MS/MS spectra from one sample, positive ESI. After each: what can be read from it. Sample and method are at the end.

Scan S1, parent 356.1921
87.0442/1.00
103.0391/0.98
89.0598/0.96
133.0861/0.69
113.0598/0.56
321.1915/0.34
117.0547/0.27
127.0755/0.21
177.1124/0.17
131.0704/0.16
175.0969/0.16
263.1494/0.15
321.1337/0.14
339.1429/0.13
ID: C14H30NO9+; most likely C14H26O9 as [M+NH4]+. No structure assigned. This scan alone may not settle the call. RT = 248 s.
Structure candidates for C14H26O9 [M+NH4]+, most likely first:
- COC(=O)COCCOCCOCCOCCOCC(=O)OC, p=0.07
- O=C(O)CCOCCOCCOCCOCCOCCC(=O)O, p=0.04
- none of these, p=0.89
Peak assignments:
- 263.1494 = C12H23O6+
- 177.1124 = C8H17O4+
- 175.0969 = C8H15O4+
- 133.0861 = C6H13O3+
- 131.0704 = C6H11O3+
- 127.0755 = C7H11O2+
- 117.0547 = C5H9O3+
- 113.0598 = C6H9O2+
- 103.0391 = C4H7O3+
- 89.0598 = C4H9O2+
- 87.0442 = C4H7O2+

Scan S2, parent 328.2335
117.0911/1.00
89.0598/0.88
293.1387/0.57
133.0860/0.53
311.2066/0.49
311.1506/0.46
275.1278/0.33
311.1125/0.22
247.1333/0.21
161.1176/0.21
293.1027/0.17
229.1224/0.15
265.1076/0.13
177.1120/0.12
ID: Tentatively CCOCCOCCOCCOCCOCCOCCO (C14H30O7, [M+NH4]+). Likely class: Organooxygen compounds. RT = 250 s.
Structure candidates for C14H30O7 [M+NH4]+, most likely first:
- CCOCCOCCOCCOCCOCCOCCO, p=0.51
- none of these, p=0.49
Peak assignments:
- 311.2066 = C14H31O7+
- 177.1120 = C8H17O4+
- 161.1176 = C8H17O3+
- 133.0860 = C6H13O3+
- 117.0911 = C6H13O2+
- 89.0598 = C4H9O2+

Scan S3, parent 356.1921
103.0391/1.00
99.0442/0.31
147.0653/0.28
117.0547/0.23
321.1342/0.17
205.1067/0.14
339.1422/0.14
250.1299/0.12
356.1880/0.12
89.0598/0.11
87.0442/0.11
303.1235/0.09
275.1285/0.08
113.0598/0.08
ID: [M+NH4]+ of C14H26O9; a weak lead is COC(=O)COCCOCCOCCOCCOCC(=O)OC or something close to it. This scan alone may not settle the call. RT = 255 s.
Structure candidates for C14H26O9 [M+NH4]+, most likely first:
- COC(=O)COCCOCCOCCOCCOCC(=O)OC, p=0.07
- O=C(O)CCOCCOCCOCCOCCOCCC(=O)O, p=0.04
- none of these, p=0.89
Peak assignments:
- 356.1880 = C14H30NO9+ (precursor)
- 205.1067 = C9H17O5+
- 147.0653 = C6H11O4+
- 117.0547 = C5H9O3+
- 113.0598 = C6H9O2+
- 103.0391 = C4H7O3+
- 99.0442 = C5H7O2+
- 89.0598 = C4H9O2+
- 87.0442 = C4H7O2+

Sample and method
Source given for the study: Ocean Environmental Samples
MS platform: Q Exactive
Sample metadata: method: Q Exactive
Data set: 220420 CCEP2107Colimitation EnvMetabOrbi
